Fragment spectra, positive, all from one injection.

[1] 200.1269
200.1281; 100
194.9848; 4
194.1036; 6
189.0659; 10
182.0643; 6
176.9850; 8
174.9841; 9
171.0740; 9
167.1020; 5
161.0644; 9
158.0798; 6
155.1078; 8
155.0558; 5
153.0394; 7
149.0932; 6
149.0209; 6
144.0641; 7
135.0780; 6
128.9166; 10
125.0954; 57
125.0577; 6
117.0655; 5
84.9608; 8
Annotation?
Precursor loses C3H6 to 158.0798, C4H8 to 144.0641, C2H5NO2 to 125.0954. Formula: undetermined. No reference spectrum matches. RT 2.2 min.

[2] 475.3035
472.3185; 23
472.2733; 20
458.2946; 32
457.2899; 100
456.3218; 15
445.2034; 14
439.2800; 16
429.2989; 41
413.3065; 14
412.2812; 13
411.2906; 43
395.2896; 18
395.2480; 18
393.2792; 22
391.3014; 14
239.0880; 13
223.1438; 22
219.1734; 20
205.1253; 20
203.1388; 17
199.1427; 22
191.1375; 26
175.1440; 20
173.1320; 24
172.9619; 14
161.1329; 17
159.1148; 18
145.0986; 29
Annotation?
Precursor loses 2 H2O to 439.2800, CH2O2 to 429.2989. Low-mass fragments fit 173.1320 C13H17+, 161.1329 C12H17+. Formula: undetermined. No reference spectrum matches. RT 4.2 min.

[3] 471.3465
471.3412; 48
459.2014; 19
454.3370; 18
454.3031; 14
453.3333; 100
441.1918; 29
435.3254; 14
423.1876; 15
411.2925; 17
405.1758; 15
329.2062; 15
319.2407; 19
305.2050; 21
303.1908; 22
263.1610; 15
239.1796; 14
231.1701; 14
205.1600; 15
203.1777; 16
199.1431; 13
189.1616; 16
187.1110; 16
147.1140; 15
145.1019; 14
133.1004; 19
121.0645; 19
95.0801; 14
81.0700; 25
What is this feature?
Composition C30H47O4+; not identified further. RT 4.5 min.

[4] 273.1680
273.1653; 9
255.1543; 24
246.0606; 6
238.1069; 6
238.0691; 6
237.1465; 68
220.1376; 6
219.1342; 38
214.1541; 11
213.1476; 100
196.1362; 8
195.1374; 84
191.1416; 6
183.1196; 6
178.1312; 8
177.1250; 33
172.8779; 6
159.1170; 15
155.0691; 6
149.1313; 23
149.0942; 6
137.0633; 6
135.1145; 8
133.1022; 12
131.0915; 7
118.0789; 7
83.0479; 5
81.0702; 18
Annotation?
Precursor loses 2 H2O to 237.1465, C2H4O2 to 213.1476. Formula candidates: C14H25O5+ 0.63; C12H26NaO5+ 0.14. If right, neutral C14H24O5, [M+H]+. If C14H25O5+: main product ions: 237.1465 C14H21O3+, 213.1476 C12H21O3+, 195.1374 C12H19O2+, 191.1416 C13H19O+, 159.1170 C12H15+, 155.0691 C8H11O3+, 149.1313 C11H17+, 81.0702 C6H9+. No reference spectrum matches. RT 3.9 min.

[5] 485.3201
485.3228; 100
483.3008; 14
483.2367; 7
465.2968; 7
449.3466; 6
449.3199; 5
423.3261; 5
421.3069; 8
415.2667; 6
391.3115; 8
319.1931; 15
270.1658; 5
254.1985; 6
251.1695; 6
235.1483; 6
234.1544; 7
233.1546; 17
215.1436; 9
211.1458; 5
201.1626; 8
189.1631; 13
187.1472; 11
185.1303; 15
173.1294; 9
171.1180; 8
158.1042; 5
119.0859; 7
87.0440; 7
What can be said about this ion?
Low-mass fragments fit 119.0859 C9H11+, 87.0440 C4H7O2+. Formula: undetermined. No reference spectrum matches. RT 4.7 min.

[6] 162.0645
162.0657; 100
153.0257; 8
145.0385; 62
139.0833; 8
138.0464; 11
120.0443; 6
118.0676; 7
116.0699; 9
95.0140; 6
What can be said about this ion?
Precursor loses NH3 to 145.0385. Low-mass fragments fit 116.0699 C5H10NO2+. Formula: undetermined. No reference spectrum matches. RT 1.0 min.

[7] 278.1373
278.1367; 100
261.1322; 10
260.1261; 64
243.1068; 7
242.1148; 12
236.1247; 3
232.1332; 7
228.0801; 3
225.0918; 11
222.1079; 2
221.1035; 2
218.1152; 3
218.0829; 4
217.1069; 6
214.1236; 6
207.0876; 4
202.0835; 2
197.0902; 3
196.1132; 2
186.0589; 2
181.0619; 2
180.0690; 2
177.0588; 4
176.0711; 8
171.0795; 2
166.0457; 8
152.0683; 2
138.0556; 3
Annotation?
Precursor loses H2O to 260.1261, 2 H2O to 242.1148. Formula candidates: C15H20NO4+ 0.89. If right, neutral C15H19NO4, [M+H]+. If C15H20NO4+: fragment formulas: 260.1261 C15H18NO3+, 232.1332 C14H18NO2+, 225.0918 C15H13O2+, 176.0711 C10H10NO2+, 138.0556 C7H8NO2+. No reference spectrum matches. RT 3.4 min.

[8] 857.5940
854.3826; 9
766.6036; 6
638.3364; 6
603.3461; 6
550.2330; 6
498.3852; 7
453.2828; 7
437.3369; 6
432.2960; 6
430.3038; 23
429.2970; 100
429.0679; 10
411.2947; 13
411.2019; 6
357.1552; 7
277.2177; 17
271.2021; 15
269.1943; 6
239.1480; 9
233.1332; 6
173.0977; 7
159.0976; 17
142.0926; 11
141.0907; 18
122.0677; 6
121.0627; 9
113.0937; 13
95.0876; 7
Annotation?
C54H81O8+; most likely C27H40O4 as [2M+H]+. No structure assigned. This ion alone may not settle the call. (p = 0.71). RT 5.2 min.
Peak assignments: 141.0907: C8H13O2+; 233.1332: C18H17+; 239.1480: C10H23O6+; 357.1552: C17H25O8+; 411.2019: C21H31O8+; 411.2947: C20H43O8+; 429.2970: C27H41O4+; 453.2828: C25H41O7+

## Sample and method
Organism or sample type: Homo sapiens
MS platform: maXis
Study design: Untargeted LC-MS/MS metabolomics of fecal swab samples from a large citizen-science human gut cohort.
Material: feces
Extract: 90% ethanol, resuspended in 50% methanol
Study: AmericanGut3K dataset
Accession: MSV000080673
